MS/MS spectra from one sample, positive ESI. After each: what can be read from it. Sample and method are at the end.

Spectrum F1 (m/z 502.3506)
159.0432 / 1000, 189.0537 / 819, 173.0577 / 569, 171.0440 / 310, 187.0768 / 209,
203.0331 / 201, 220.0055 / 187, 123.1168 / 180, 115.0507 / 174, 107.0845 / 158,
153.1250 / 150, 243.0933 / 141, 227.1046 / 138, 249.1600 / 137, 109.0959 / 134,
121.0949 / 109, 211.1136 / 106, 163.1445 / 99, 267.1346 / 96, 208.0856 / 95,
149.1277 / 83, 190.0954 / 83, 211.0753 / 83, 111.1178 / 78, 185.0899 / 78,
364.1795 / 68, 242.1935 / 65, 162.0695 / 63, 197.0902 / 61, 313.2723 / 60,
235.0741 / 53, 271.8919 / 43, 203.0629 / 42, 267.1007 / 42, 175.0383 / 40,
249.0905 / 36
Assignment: By mass alone: 123.1168 C9H15+, 107.0845 C8H11+. No confident formula. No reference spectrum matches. Elutes at 1390 s.

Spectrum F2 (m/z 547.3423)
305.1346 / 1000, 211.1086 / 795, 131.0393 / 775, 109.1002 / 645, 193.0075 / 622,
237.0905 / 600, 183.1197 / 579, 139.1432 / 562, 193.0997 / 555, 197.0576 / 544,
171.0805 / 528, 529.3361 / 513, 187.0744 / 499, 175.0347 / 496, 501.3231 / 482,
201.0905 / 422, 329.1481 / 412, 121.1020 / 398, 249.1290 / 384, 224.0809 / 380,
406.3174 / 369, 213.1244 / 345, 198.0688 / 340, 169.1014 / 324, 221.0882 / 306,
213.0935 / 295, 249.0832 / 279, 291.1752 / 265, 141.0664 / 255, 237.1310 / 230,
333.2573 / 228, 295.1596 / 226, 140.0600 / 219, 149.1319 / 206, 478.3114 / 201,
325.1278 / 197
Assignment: By mass alone: 169.1014 C13H13+, 149.1319 C11H17+, 109.1002 C8H13+. Candidate ion formulas, none certain: C27H51N2O7S+ 0.14. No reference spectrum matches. Elutes at 1391 s.

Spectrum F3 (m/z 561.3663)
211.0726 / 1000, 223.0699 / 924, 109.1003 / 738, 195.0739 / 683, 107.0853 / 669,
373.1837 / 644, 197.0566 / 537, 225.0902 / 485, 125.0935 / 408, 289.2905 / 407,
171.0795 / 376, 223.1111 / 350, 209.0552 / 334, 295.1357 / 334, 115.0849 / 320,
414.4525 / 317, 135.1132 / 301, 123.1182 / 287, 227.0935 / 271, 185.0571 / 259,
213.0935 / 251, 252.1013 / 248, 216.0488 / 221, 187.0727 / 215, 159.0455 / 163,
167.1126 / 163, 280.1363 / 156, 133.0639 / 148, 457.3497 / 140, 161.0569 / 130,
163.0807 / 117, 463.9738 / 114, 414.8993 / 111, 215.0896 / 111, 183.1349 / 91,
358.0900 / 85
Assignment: By mass alone: 115.0849 C5H11N2O+, 109.1003 C8H13+, 107.0853 C8H11+. No confident formula. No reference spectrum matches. Elutes at 1392 s.

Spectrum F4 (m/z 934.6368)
527.2956 / 1000 [C31H43O7+], 471.2352 / 739 [C27H35O7+], 581.2366 / 608 [C32H37O10+], 415.1719 / 486 [C23H27O7+], 675.3513 / 454,
563.2268 / 272, 731.4161 / 242, 637.2950 / 204 [C36H45O10+], 583.3627 / 196, 619.2833 / 187,
639.4263 / 118, 528.2975 / 91, 219.1750 / 81, 267.1144 / 72 [C21H15+], 450.4292 / 70 [C29H56NO2+],
227.1316 / 64, 693.3583 / 64 [C40H53O10+], 564.2135 / 63, 259.1624 / 60, 163.1118 / 52 [C11H15O+],
638.2914 / 51 [C35H44NO10+], 123.0815 / 49, 260.1701 / 47, 116.1440 / 43, 843.5320 / 42,
425.3500 / 41, 620.2781 / 41, 787.4670 / 39, 787.5480 / 39, 219.1019 / 38,
413.3268 / 37, 640.2700 / 37, 786.7474 / 35, 472.2290 / 34, 509.2696 / 31,
899.6202 / 29
Assignment: [M+NH4]+ of C56H84O10; best candidate, uncertain: CC(C)(C)c1cc(CCC(=O)OCC(CO)(COC(=O)CCc2cc(C(C)(C)C)c(O)c(C(C)(C)C)c2)COC(=O)CCc2cc(C(C)(C)C)c(O)c(C(C)(C)C)c2)cc(C(C)(C)C)c1O. Elutes at 1399 s.
Possible structures for C56H84O10 [M+NH4]+ (probability): 0.67 CC(C)(C)c1cc(CCC(=O)OCC(CO)(COC(=O)CCc2cc(C(C)(C)C)c(O)c(C(C)(C)C)c2)COC(=O)CCc2cc(C(C)(C)C)c(O)c(C(C)(C)C)c2)cc(C(C)(C)C)c1O; 0.33 none of these

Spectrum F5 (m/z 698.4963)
119.0840 / 1000 [C9H11+], 111.0431 / 306 [C6H7O2+], 123.1174 / 126, 413.3232 / 88 [C24H45O5+], 135.0808 / 79 [C9H11O+],
267.2708 / 71, 109.1033 / 65, 129.0533 / 62 [C6H9O3+], 311.2863 / 61, 217.1929 / 58 [C16H25+],
249.2563 / 55 [C18H33+], 127.1449 / 48, 133.0838 / 47, 509.4876 / 37, 107.0829 / 32,
151.1400 / 30, 193.1936 / 30, 165.1620 / 22, 400.0540 / 21, 161.0965 / 20
Assignment: Ion formula probably C42H68NO7+. Elutes at 1406 s.

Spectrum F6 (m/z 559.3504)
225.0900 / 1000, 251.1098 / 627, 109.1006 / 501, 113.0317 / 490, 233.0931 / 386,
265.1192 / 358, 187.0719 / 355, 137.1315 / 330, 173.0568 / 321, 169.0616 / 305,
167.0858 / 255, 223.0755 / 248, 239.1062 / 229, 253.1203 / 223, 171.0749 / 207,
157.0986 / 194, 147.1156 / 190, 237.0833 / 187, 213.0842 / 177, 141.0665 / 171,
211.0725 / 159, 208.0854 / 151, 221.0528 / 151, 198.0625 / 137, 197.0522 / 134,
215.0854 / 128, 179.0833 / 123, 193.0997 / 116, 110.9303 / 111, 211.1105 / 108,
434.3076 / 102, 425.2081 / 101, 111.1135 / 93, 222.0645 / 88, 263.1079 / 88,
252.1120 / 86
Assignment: By mass alone: 147.1156 C11H15+, 137.1315 C10H17+, 109.1006 C8H13+. No confident formula. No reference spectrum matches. Elutes at 1409 s.

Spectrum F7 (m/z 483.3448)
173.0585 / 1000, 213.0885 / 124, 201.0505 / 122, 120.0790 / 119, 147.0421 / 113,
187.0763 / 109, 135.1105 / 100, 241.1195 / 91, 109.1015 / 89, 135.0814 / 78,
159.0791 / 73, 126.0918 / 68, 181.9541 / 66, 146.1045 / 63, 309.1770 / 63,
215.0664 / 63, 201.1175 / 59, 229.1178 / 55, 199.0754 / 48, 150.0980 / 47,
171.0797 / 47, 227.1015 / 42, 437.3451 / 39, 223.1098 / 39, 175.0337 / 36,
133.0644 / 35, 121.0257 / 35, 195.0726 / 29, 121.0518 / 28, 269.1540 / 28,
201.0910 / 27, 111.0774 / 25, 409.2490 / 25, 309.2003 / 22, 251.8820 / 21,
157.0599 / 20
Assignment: By mass alone: 126.0918 C7H12NO+, 109.1015 C8H13+. No confident formula. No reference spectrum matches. Elutes at 1411 s.

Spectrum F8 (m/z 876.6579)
133.0849 / 1000 [C6H13O3+], 177.1108 / 548 [C8H17O4+], 265.1615 / 226 [C12H25O6+], 117.0897 / 147 [C6H13O2+], 135.1028 / 124,
221.1335 / 118, 134.0866 / 111, 239.1504 / 108 [C13H21NO3+•], 175.0939 / 103, 111.1145 / 65,
635.3779 / 56 [C28H59O15+], 728.3704 / 45, 357.3267 / 42, 313.3026 / 35, 227.1270 / 31,
225.2571 / 29, 308.1127 / 29, 393.7335 / 26, 131.0696 / 24, 119.0889 / 23
Assignment: Likely formula C44H90O15 ([M+NH4]+, ion C44H94NO15+). Likely class: Organooxygen compounds. Elutes at 1413 s.
Possible structures for C44H90O15 [M+NH4]+ (probability): 0.48 CCCCCCCCCCCCCCCCOCCOCCOCCOCCOCCOCCOCCOCCOCCOCCOCCOCCOCCOCCO; 0.52 none of these

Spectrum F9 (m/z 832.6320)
133.0854 / 1000 [C6H13O3+], 177.1109 / 413 [C8H17O4+], 117.0901 / 199 [C6H13O2+], 125.1316 / 184 [C9H17+], 131.0701 / 171 [C6H11O3+],
135.1009 / 120 [C6H15O3+], 221.1339 / 85, 115.0767 / 66, 283.2454 / 63, 111.1147 / 62,
175.0941 / 60, 159.1024 / 59, 161.1147 / 56, 265.1690 / 51, 141.1633 / 47 [C10H21+],
134.0861 / 46, 283.1716 / 42 [C12H27O7+], 127.1486 / 37, 219.1179 / 36, 169.1928 / 29,
153.1646 / 28, 155.1789 / 28, 315.1166 / 25, 738.7062 / 22
Assignment: [M+NH4]+ of C42H86O14; a weak lead is CCCCCCCCCCCCCCCCOCCOCCOCCOCCOCCOCCOCCOCCOCCOCCOCCOCCOCCO or something close to it. Likely class: Organooxygen compounds. Elutes at 1414 s.
Possible structures for C42H86O14 [M+NH4]+ (probability): 0.53 CCCCCCCCCCCCCCCCOCCOCCOCCOCCOCCOCCOCCOCCOCCOCCOCCOCCOCCO; 0.47 none of these

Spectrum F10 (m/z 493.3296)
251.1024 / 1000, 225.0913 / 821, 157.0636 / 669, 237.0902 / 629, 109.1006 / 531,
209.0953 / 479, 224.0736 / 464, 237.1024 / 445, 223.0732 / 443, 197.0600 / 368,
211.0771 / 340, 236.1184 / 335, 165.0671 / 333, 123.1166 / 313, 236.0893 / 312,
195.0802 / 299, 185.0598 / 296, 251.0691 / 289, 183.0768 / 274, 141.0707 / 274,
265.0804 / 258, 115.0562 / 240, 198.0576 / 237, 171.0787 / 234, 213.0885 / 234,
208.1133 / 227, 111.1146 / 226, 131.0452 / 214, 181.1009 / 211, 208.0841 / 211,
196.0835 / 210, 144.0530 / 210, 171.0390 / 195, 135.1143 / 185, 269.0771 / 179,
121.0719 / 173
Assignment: By mass alone: 123.1166 C9H15+, 109.1006 C8H13+. Candidate ion formulas, none certain: C24H49N2O6S+ 0.17. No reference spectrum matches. Elutes at 1415 s.

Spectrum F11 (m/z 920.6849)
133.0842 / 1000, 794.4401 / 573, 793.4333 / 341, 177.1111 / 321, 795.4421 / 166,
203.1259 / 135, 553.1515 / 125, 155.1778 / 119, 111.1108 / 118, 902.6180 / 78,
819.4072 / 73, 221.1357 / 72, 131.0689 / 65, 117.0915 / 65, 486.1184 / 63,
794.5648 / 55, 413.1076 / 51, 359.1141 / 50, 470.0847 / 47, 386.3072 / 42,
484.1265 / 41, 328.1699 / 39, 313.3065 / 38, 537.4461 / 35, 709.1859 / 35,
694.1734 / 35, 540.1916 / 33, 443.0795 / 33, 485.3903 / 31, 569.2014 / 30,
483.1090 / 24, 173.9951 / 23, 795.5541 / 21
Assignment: By mass alone: 155.1778 C11H23+, 117.0915 C6H13O2+. No confident formula. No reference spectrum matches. Elutes at 1415 s.

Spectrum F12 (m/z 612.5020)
133.0849 / 1000, 177.1112 / 168, 111.1149 / 115, 137.1318 / 115 [C10H17+], 185.1308 / 97 [C14H17+],
314.1384 / 92, 163.1461 / 86 [C12H19+], 550.3803 / 76, 211.1290 / 75, 145.0690 / 70,
117.0897 / 68 [C6H13O2+], 130.0605 / 60, 312.3405 / 55, 113.1332 / 53, 428.2786 / 52,
466.3058 / 50, 307.8990 / 45, 541.5981 / 45, 524.3013 / 44, 221.1306 / 43 [C17H17+],
149.0228 / 43 [C8H5O3+], 225.1892 / 38, 119.0857 / 37, 261.0928 / 30, 165.1262 / 28,
540.9033 / 25, 329.1228 / 21, 175.0199 / 20
Assignment: Likely formula C32H66O9 ([M+NH4]+, ion C32H70NO9+). Elutes at 1437 s.
Possible structures for C32H66O9 [M+NH4]+ (probability): 0.48 CCCCCCCCCCCCCCCCOCCOCCOCCOCCOCCOCCOCCOCCO; 0.04 CCCCCCCCOCCOCCOCCOCCOCCOCCOCCOCCOCCCCCCCC; 0.48 none of these

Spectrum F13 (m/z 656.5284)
133.0848 / 1000, 341.3075 / 195 [C24H39N+•], 176.1452 / 152, 113.0924 / 149, 177.1109 / 126,
134.0869 / 98, 251.1121 / 88 [C10H19O7+], 117.0895 / 80 [C6H13O2+], 139.1104 / 75 [C9H15O+], 227.1251 / 74 [C12H19O4+],
169.1945 / 64 [C12H25+], 177.1618 / 58 [C13H21+], 405.1084 / 57, 355.2776 / 57, 245.2239 / 56 [C18H29+],
643.3812 / 54, 181.1241 / 43, 344.2083 / 43, 591.5773 / 41, 526.2321 / 41,
253.7183 / 39, 281.2507 / 37, 548.6087 / 36, 342.7418 / 34, 403.2889 / 31,
320.1352 / 30, 161.1142 / 25, 239.1070 / 25, 639.9708 / 23, 499.0640 / 21
Assignment: Ion formula probably C34H74NO10+. Elutes at 1443 s.
Possible structures for C34H70O10 [M+NH4]+ (probability): 0.16 CCCCCCCCCCCCCCCCOCCOCCOCCOCCOCCOCCOCCOCCOCCO; 0.05 CCCCCCCCOCCOCCOCCOCCOCCOCCOCCOCCOCCOCCCCCCCC; 0.03 CCCCCCCCCCOCCOCCOCCOCCOCCOCCOCCOCCOCCOCCCCCC; 0.76 none of these

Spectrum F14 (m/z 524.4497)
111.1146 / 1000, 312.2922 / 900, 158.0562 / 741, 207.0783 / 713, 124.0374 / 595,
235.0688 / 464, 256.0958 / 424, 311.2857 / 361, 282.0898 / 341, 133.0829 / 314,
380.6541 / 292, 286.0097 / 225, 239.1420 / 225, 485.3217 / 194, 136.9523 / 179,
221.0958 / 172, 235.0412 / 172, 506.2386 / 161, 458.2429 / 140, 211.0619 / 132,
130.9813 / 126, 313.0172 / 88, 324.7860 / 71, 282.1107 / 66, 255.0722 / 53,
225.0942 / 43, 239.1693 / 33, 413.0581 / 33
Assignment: Ion formula probably C28H62NO7+. A better scan would help confirm this. Elutes at 1448 s.

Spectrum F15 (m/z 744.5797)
133.0847 / 1000 [C6H13O3+], 227.0674 / 568 [C14H11O3+], 177.1109 / 304 [C8H17O4+], 576.3959 / 245, 312.2928 / 244,
117.0897 / 243 [C6H13O2+], 261.1142 / 237, 273.2614 / 234, 149.1252 / 202, 175.1461 / 186 [C13H19+],
726.4002 / 163, 509.3165 / 155, 267.1744 / 148 [C19H23O+], 310.1513 / 140, 148.0717 / 138,
632.6434 / 136, 205.1204 / 131 [C13H17O2+], 313.3015 / 131, 298.1135 / 131 [C10H20NO9+], 197.0805 / 123 [C10H13O4+],
112.0813 / 108, 326.3333 / 103, 127.1442 / 89, 521.8857 / 87, 573.3844 / 77 [C27H57O12+ (C11H25N lost)],
187.1098 / 71 [C13H15O+], 301.1473 / 66 [C11H25O9+], 288.2206 / 66, 690.3031 / 62, 227.0987 / 47,
336.9891 / 47, 285.1060 / 45, 717.1291 / 42, 298.1312 / 30
Assignment: Ion formula probably C38H82NO12+. Elutes at 1453 s.

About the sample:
Organism listed for the study: Environmental
MS platform: Agilent 6545 LC/Q-TOF
Medium: GAM medium
Treatment: CortisoneAcetate
Dataset: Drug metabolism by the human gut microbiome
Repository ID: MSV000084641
